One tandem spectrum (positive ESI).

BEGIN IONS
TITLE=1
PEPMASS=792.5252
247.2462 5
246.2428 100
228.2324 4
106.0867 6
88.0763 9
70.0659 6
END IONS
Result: Fragments with one fitting formula: 106.0867 C4H12NO2+, 88.0763 C4H10NO+. CE 27.5.

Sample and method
Study organism: Schisandra chinensis
Mass spectrometer: Q Exactive
Title: Reference metabolome of Schisandra chinensis, several tissues, redundant spectra removed
